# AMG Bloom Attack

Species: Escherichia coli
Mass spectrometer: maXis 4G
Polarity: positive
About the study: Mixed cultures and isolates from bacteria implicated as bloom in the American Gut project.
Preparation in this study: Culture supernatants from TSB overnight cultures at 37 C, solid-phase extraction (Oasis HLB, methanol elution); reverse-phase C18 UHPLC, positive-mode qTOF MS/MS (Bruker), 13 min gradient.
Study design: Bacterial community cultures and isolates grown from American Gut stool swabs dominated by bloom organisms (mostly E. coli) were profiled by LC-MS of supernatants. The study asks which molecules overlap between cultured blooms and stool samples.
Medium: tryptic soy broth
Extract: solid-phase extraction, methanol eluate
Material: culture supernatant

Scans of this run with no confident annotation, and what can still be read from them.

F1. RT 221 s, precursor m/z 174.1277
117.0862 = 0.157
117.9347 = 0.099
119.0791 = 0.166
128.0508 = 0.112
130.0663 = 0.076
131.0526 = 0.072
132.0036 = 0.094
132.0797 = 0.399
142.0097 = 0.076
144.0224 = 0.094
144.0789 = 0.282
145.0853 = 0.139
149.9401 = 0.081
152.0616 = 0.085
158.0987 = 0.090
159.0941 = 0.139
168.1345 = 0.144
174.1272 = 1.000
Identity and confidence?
Likely formula C12H15N ([M+H]+, ion C12H16N+).

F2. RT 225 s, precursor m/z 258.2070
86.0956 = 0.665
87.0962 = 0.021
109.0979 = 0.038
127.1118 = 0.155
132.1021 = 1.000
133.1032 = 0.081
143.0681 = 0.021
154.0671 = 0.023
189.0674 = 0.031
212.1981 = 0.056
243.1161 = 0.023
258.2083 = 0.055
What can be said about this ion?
Likely formula C14H27NO3 ([M+H]+, ion C14H28NO3+). Likely class: Carboxylic acids and derivatives. This scan alone may not settle the call. (p = 0.80).
Assigned peaks: 258.2083 = C14H28NO3+ precursor | 132.1021 = C6H14NO2+ | 127.1118 = C8H15O+ | 86.0956 = C5H12N+

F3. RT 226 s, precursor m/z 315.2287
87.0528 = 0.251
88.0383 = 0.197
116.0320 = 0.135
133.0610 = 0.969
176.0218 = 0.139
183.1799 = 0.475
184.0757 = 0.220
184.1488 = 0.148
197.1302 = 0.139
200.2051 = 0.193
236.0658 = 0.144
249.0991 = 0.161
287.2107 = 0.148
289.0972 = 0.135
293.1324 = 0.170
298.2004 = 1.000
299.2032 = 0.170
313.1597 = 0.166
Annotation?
Likely Asn-C12:0, CCCCCCCCCCCC(=O)NC(CC(N)=O)C(=O)O or a close isomer (C16H30N2O4, [M+H]+).

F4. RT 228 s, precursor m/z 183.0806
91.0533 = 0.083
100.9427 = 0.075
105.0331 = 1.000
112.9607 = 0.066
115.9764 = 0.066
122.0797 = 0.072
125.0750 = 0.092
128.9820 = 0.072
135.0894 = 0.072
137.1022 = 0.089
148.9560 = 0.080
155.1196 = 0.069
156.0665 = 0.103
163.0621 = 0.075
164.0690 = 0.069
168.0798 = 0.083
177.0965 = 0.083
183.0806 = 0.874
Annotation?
Tentatively Benzophenone, O=C(c1ccccc1)c1ccccc1 (C13H10O, [M+H]+). Likely class: Benzene and substituted derivatives. (p = 0.58).
Assigned peaks: 183.0806 = C13H11O+ precursor | 105.0331 = C7H5O+ | 91.0533 = C7H7+
Ranked candidates for C13H10O [M+H]+: 0.58 Benzophenone, O=C(c1ccccc1)c1ccccc1 | 0.42 none of these

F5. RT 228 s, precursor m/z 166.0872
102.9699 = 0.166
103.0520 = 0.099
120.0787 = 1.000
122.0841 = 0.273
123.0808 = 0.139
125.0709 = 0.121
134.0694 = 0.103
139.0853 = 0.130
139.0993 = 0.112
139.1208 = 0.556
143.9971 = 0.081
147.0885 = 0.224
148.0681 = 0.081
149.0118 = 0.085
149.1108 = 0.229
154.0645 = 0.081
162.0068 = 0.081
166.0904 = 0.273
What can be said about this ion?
Composition C9H12NO2+; not identified further. This scan alone may not settle the call.

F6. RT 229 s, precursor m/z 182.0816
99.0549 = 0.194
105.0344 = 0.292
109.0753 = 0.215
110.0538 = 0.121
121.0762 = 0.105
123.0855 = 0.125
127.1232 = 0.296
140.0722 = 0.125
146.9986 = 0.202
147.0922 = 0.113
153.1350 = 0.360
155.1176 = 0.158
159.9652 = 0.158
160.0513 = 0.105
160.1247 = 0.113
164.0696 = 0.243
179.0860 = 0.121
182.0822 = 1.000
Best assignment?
Ion formula probably C9H12NO3+. Possibly formed in the source. Much of the strong signal is not assigned to this ion.

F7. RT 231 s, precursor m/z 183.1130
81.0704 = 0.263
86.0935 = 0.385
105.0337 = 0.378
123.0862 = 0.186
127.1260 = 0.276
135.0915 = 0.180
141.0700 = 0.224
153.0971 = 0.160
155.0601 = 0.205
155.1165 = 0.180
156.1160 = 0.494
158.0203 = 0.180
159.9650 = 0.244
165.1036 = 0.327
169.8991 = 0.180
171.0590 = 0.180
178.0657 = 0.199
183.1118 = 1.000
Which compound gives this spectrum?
Ion formula probably C9H15N2O2+. This scan alone may not settle the call.

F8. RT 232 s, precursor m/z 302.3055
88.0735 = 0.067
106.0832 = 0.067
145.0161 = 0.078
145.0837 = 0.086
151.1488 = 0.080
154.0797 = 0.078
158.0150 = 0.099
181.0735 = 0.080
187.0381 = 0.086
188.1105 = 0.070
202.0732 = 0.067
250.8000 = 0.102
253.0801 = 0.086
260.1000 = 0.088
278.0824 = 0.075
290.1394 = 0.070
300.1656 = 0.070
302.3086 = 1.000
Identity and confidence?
Ion formula probably C18H40NO2+.

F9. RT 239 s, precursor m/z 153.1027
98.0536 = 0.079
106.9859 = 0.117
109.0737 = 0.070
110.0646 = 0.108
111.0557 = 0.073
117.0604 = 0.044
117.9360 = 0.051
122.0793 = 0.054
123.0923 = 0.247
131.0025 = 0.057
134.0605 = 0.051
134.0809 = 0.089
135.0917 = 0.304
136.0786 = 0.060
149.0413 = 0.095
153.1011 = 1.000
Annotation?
Likely formula C8H12N2O ([M+H]+, ion C8H13N2O+).

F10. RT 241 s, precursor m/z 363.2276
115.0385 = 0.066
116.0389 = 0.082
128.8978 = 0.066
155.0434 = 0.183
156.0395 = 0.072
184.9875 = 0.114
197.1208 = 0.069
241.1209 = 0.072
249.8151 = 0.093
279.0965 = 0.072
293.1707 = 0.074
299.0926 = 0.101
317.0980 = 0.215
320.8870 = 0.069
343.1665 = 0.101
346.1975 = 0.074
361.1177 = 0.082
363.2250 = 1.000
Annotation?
Composition C18H32N2NaO4+; not identified further. This ion alone may not settle the call.

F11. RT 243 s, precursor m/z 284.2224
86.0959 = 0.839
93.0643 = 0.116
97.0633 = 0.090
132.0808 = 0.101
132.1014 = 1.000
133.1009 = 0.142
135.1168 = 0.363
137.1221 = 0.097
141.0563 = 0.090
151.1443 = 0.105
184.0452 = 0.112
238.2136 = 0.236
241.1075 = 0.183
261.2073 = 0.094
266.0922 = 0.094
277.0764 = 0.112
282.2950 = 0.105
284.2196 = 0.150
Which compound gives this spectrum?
Likely formula C16H29NO3 ([M+H]+, ion C16H30NO3+). Likely class: Carboxylic acids and derivatives. (p = 0.88).
Assigned peaks: 284.2196 = C16H30NO3+ precursor | 135.1168 = C10H15+ | 133.1009 = C10H13+ | 132.1014 = C6H14NO2+ | 132.0808 = C9H10N+ | 97.0633 = C6H9O+ | 86.0959 = C5H12N+

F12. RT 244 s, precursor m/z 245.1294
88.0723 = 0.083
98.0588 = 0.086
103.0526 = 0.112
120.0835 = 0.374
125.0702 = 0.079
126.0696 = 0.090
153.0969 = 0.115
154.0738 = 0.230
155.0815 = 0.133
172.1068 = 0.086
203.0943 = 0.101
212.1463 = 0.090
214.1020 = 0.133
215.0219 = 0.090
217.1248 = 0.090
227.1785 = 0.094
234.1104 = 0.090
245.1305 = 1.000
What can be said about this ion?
Ion formula probably C14H17N2O2+.

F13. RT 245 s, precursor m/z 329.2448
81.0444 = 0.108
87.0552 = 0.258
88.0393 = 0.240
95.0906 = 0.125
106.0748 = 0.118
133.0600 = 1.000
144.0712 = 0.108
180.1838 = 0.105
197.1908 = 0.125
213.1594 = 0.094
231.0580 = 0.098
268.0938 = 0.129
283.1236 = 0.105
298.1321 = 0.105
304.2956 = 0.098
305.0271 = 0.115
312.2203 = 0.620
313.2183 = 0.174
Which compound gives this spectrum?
Ion formula probably C17H33N2O4+. Likely class: Carboxylic acids and derivatives. (p = 0.58).
Assigned peaks: 213.1594 = C11H21N2O2+ | 197.1908 = C13H25O+ | 133.0600 = C4H9N2O3+ | 88.0393 = C3H6NO2+ | 87.0552 = C3H7N2O+ | 81.0444 = C4H5N2+

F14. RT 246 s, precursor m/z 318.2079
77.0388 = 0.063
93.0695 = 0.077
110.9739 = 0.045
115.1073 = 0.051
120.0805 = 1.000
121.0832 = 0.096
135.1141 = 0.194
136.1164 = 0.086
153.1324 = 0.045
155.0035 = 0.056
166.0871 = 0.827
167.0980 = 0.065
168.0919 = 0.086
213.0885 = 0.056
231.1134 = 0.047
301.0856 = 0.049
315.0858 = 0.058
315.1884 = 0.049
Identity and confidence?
Composition C19H28NO3+; not identified further. Likely class: Carboxylic acids and derivatives. This scan alone may not settle the call. (p = 0.98).
Assigned peaks: 166.0871 = C9H12NO2+ | 120.0805 = C8H10N+ | 93.0695 = C7H9+ | 77.0388 = C6H5+

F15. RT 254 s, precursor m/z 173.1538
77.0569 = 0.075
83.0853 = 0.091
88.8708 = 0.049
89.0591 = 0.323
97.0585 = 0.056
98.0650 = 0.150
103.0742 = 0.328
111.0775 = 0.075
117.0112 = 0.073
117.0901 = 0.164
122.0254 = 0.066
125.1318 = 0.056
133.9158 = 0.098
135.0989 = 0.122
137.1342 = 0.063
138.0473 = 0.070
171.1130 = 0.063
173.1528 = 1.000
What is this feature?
Likely formula C10H20O2 ([M+H]+, ion C10H21O2+).

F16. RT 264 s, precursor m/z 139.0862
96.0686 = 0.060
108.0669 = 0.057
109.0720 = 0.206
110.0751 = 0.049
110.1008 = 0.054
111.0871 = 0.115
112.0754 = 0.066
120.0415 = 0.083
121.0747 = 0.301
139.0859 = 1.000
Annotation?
Composition C7H11N2O+; not identified further. This scan alone may not settle the call.

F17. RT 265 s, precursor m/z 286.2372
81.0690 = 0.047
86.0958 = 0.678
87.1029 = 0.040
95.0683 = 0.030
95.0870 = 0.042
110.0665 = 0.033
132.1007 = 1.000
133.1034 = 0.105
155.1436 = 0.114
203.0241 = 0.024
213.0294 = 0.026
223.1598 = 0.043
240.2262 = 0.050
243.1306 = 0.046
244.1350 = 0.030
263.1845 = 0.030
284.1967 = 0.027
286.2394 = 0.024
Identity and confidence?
[M+H]+ of C16H31NO3; a weak lead is 2-(decanoylamino)hexanoic acid, CCCCCCCCCC(=O)NC(CCCC)C(=O)O or something close to it. Likely class: Carboxylic acids and derivatives. (p = 0.51).
Assigned peaks: 286.2394 = C16H32NO3+ precursor | 155.1436 = C10H19O+ | 132.1007 = C6H14NO2+ | 95.0870 = C7H11+ | 86.0958 = C5H12N+ | 81.0690 = C6H9+
Ranked candidates for C16H31NO3 [M+H]+: 0.30 Leu-C10:0, CCCCCCCCCC(=O)NC(CC(C)C)C(=O)O | 0.04 2-(decanoylamino)hexanoic acid, CCCCCCCCCC(=O)NC(CCCC)C(=O)O | 0.03 2-(decanoylamino)-3-methylpentanoic acid, CCCCCCCCCC(=O)NC(C(=O)O)C(C)CC (in silico) | 0.63 none of these

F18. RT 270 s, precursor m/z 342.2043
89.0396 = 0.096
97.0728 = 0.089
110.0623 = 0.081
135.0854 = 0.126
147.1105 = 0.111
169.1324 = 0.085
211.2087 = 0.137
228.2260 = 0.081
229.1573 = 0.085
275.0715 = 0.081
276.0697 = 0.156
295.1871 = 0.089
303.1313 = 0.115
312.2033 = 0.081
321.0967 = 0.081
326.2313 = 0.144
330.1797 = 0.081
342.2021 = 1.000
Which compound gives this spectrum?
Composition C19H29NNaO3+; not identified further. This ion alone may not settle the call.

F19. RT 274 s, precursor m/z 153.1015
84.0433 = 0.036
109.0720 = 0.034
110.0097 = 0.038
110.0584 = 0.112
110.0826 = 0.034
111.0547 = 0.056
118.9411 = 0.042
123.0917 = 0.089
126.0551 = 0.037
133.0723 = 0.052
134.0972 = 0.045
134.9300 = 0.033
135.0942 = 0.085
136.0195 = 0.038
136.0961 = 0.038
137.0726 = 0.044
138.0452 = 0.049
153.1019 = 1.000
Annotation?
Composition C8H13N2O+; not identified further. This scan alone may not settle the call.

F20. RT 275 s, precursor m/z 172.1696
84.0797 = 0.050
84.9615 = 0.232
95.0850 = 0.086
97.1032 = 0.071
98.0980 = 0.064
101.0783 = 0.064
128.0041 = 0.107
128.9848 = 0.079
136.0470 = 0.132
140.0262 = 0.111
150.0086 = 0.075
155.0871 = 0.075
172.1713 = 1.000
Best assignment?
Ion formula probably C10H22NO+.

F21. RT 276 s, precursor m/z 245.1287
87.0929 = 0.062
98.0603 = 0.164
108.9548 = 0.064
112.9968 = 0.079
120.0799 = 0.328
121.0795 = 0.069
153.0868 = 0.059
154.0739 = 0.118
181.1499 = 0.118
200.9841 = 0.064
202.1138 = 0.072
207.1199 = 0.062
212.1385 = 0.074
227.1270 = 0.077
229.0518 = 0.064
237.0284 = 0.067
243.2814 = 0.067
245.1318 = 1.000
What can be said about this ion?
Formula candidates: C14H17N2O2+ 0.37. By mass alone: 87.0929 C4H11N2+.

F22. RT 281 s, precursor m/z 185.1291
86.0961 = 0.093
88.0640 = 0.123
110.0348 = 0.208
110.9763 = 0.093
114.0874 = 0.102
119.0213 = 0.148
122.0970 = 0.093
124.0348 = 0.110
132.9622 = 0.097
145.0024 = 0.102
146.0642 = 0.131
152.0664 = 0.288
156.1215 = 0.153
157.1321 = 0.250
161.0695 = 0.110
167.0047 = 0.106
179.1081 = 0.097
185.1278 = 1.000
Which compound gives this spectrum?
Ion formula probably C9H17N2O2+. This scan alone may not settle the call.

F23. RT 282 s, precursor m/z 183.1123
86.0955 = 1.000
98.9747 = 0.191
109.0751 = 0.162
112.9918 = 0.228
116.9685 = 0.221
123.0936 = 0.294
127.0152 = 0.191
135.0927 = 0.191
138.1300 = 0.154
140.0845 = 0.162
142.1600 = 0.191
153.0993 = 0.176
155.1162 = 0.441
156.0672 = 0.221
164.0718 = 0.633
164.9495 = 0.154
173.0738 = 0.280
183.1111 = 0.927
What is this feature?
Ion formula probably C9H15N2O2+. This scan alone may not settle the call.

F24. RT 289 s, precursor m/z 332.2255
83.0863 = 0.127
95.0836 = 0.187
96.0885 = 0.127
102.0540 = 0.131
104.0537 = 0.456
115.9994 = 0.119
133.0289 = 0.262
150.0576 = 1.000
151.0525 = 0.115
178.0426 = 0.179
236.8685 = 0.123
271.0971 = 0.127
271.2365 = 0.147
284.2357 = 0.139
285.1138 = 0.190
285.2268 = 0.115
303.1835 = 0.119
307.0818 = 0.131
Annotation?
Likely Met-C12:0, CCCCCCCCCCCC(=O)NC(CCSC)C(=O)O or a close isomer (C17H33NO3S, [M+H]+).

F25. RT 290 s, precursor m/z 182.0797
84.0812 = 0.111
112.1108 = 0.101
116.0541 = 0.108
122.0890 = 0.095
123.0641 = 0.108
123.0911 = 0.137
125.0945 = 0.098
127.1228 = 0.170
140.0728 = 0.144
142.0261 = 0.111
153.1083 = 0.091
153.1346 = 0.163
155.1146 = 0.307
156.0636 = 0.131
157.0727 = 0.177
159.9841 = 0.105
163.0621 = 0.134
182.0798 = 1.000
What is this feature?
Ion formula probably C9H12NO3+. This scan alone may not settle the call.
